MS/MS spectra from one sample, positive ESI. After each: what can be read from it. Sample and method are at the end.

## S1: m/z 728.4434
[57.973,3%] [87.044,12%][C4H7O2+] [89.059,47%][C4H9O2+] [93.070,8%][C7H9+] [96.129,3%] [121.064,100%][C8H9O+] [123.939,3%] [131.070,3%] [133.085,53%][C6H13O3+] [138.169,4%] [147.080,13%][C10H11O+] [149.096,4%] [165.090,53%][C10H13O2+] [177.111,6%][C8H17O4+] [209.116,14%][C12H17O3+] [279.135,3%] [293.295,4%] [318.043,3%] [427.993,3%] [459.370,4%] [459.848,4%] [493.016,3%]
Interpretation: [M+NH4]+ of C34H62O15; best candidate, uncertain: OCCOCCOCCOCCOCCOCCOCCOCCOCCOCCOCCOCCOCCOCCOc1ccccc1. Confidence 0.63. Observed at 397 s.
Chance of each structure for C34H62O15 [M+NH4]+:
- OCCOCCOCCOCCOCCOCCOCCOCCOCCOCCOCCOCCOCCOCCOc1ccccc1: 0.63
- something else: 0.37

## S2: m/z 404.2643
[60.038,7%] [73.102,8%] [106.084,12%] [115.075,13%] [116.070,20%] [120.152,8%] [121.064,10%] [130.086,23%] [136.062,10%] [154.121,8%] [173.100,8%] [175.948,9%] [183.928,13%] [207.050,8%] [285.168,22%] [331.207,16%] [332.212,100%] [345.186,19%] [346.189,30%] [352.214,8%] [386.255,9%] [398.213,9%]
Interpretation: Small ions: 130.086 C6H12NO2+, 121.064 C8H9O+, 116.070 C5H10NO2+, 115.075 C6H11O2+. No confident formula. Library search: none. Observed at 351 s.

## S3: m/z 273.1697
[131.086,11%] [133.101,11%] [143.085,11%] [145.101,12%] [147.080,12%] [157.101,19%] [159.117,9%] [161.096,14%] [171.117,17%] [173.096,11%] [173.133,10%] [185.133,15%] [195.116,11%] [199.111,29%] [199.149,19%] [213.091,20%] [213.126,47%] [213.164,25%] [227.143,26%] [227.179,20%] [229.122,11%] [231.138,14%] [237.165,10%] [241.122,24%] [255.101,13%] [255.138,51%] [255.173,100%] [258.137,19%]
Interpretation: Composition C14H25O5+; not identified further. Another ion of the same compound would help confirm this. Observed at 471 s.

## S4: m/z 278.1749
[86.096,28%][C5H12N+ (piece *N1CCCCC1)] [119.085,2%][C9H11+] [149.058,1%][C9H9O2+] [168.137,2%][C10H18NO+ (piece *CCCCC(=O)N1CCCCC1)] [193.085,3%][C11H13O3+ (piece *C(=O)CCCCc1ccc(O)c(O)c1)] [234.009,1%] [258.009,1%] [260.163,3%][C16H22NO2+] [278.174,100%][C16H24NO3+ precursor]
Interpretation: [M+H]+ of C16H23NO3, probably O=C(CCCCc1ccc(O)c(O)c1)N1CCCCC1. Likely class: Piperidines. Confidence 0.78. Observed at 364 s.
Chance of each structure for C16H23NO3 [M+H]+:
- O=C(CCCCc1ccc(O)c(O)c1)N1CCCCC1: 0.78
- something else: 0.22

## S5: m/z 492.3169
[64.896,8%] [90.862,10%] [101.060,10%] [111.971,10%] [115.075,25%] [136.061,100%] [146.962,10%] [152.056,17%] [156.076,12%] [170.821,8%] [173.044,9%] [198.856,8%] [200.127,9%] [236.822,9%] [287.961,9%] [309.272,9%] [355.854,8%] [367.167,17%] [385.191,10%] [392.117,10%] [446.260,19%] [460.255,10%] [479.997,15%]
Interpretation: Small ions: 173.044 C7H9O5+, 156.076 C6H10N3O2+, 136.061 C5H6N5+, 115.075 C6H11O2+. No confident formula. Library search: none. Observed at 367 s.

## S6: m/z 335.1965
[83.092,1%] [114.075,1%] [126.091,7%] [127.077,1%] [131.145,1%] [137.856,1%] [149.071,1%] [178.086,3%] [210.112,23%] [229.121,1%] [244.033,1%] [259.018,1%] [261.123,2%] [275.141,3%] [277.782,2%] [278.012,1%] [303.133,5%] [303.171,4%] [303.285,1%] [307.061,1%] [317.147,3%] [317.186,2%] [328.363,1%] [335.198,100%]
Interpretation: Tentative formulas, best first: C18H27N2O4+ (score 0.83, explains 36%). Top candidate: [M+H]+ of C18H26N2O4. If C18H27N2O4+: main product ions: 261.123 C14H17N2O3+, 229.121 C15H17O2+, 210.112 C11H16NO3+, 178.086 C10H12NO2+, 149.071 C8H9N2O+, 126.091 C7H12NO+. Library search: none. Observed at 308 s.

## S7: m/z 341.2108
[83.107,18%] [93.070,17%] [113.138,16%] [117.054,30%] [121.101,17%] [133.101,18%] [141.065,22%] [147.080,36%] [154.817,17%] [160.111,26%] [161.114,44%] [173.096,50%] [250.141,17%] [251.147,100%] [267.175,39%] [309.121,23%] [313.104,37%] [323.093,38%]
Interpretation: Tentative composition C22H29O3+. Observed at 409 s.

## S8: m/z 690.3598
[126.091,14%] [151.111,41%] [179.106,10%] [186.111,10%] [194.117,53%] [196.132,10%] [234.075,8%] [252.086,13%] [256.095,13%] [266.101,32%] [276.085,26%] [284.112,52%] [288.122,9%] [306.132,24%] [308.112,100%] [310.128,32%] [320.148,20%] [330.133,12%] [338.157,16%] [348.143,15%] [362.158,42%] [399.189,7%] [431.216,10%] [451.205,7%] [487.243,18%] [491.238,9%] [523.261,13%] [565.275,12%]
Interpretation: Small ions: 151.111 C10H15O+, 126.091 C7H12NO+. Tentative formulas, best first: C35H52N3O11+ (score 0.19, explains 100%). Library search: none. Observed at 411 s.

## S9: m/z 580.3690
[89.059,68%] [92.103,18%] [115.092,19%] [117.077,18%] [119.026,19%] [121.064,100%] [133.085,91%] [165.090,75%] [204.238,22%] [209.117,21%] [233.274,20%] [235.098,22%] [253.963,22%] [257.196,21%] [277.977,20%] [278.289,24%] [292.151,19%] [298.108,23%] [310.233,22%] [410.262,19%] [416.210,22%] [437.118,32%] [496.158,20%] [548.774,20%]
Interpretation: Small ions: 165.090 C10H13O2+, 133.085 C6H13O3+, 121.064 C8H9O+, 89.059 C4H9O2+. No confident formula. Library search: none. Observed at 379 s.

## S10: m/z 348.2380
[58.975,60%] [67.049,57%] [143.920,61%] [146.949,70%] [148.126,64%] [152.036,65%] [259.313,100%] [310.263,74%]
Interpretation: Composition C17H34NO6+; not identified further. A better scan would help confirm this. Observed at 316 s.

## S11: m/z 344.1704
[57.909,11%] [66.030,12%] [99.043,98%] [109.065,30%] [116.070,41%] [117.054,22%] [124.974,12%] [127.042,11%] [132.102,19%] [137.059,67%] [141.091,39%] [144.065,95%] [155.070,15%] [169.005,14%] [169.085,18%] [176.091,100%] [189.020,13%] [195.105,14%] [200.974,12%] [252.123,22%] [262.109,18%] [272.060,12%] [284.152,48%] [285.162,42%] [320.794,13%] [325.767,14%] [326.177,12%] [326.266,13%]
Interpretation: Precursor loses C8H13NO5 to 141.091. Tentative formulas, best first: C16H26NO7+ (score 0.80, explains 72%). If C16H26NO7+: assigned ions: 252.123 C13H18NO4+, 176.091 C7H14NO4+, 169.085 C9H13O3+, 155.070 C8H11O3+, 141.091 C8H13O2+, 137.059 C8H9O2+, 117.054 C5H9O3+, 109.065 C7H9O+, 99.043 C5H7O2+. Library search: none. Observed at 338 s.

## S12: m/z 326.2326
[86.096,2%] [99.043,100%][C5H7O2+] [100.047,18%] [117.054,4%] [255.077,2%] [267.158,20%][C15H23O4+] [268.161,18%] [282.242,8%][C17H32NO2+] [308.256,4%] [326.234,38%][C18H32NO4+ precursor]
Interpretation: Tentative composition C18H32NO4+. Confidence 0.85. Observed at 434 s.

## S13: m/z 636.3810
[59.049,4%][C3H7O+] [73.028,3%] [87.044,7%][C4H7O2+] [89.059,10%][C4H9O2+ (piece *CCOCCO)] [99.044,3%] [101.060,5%][C5H9O2+] [103.075,3%] [113.059,9%][C6H9O2+] [117.054,100%][C5H9O3+] [133.086,7%][C6H13O3+ (piece *CCOCCOCCO)] [143.070,8%][C7H11O3+] [145.086,5%][C7H13O3+] [161.081,10%][C7H13O4+] [305.904,2%]
Interpretation: [M+NH4]+ of C27H54O15, probably COC(=O)COCCOCCOCCOCCOCCOCCOCCOCCOCCOCCOCCOCCO. Likely class: Carboxylic acids and derivatives. Confidence 0.71. Observed at 329 s.
Chance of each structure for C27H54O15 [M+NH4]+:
- COC(=O)COCCOCCOCCOCCOCCOCCOCCOCCOCCOCCOCCOCCO: 0.71
- O=C(O)CCOCCOCCOCCOCCOCCOCCOCCOCCOCCOCCOCCOCCO: 0.06
- something else: 0.23

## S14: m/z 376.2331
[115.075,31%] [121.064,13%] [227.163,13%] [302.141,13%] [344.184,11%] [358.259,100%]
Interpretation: Composition C18H34NO7+; not identified further. A better scan would help confirm this. Observed at 350 s.

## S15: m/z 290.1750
[52.962,1%] [67.049,1%] [86.096,3%][C5H12N+] [96.933,1%] [137.059,6%][C8H9O2+] [154.122,2%][C9H16NO+] [163.076,1%] [230.157,1%] [258.147,1%][C16H20NO2+] [266.013,4%] [271.019,1%] [279.023,1%] [280.026,2%] [281.038,1%] [290.175,100%][C17H24NO3+ precursor]
Interpretation: Tentative composition C17H24NO3+. Confidence 0.62. Observed at 402 s.

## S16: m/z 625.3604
[108.080,3%] [150.091,25%][C9H12NO+] [166.085,8%][C9H12NO2+] [182.117,98%][C10H16NO2+] [208.096,24%][C11H14NO3+] [233.164,4%] [275.174,39%][C16H23N2O2+] [291.169,100%][C16H23N2O3+] [293.185,8%][C16H25N2O3+] [301.153,9%][C17H21N2O3+] [305.186,5%] [307.201,68%][C17H27N2O3+] [319.163,3%] [333.179,22%][C18H25N2O4+] [351.189,3%] [359.166,2%] [374.156,4%] [375.162,5%] [426.207,3%] [500.248,5%]
Interpretation: Tentative composition C34H49N4O7+. Confidence 0.69. Observed at 449 s.

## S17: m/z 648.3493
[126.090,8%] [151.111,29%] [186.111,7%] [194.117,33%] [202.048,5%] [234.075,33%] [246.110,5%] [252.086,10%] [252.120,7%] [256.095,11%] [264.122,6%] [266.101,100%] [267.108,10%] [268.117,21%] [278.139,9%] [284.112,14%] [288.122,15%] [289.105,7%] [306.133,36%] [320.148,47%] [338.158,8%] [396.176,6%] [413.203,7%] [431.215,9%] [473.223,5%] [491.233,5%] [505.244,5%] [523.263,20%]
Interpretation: Small ions: 151.111 C10H15O+, 126.090 C7H12NO+. Tentative formulas, best first: C33H50N3O10+ (score 0.27, explains 97%). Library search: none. Observed at 404 s.

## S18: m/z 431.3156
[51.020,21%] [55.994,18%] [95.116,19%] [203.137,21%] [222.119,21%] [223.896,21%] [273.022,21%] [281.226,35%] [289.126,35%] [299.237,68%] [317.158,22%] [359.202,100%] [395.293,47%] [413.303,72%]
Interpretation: Composition C27H43O4+; not identified further. Observed at 430 s.

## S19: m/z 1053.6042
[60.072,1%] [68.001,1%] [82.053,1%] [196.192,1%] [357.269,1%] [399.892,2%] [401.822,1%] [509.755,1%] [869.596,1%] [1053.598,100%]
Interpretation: Tentative composition C46H94NaO24+. Another ion of the same compound would help confirm this. Observed at 310 s.

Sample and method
Source given for the study: environmental samples
Instrument: LTQ Orbitrap Elite
Study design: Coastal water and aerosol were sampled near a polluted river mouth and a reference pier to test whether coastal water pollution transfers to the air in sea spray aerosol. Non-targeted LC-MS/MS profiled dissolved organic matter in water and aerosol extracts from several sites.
Sample: site: Tijuana River; material: seawater or river water; extract: PPL solid-phase extraction; setting: river water (Tijuana River); method: LC-MS/MS positive mode, LTQ Orbitrap Elite; latitude and longitude as deposited: 32.55 N, 117.08 W
Title: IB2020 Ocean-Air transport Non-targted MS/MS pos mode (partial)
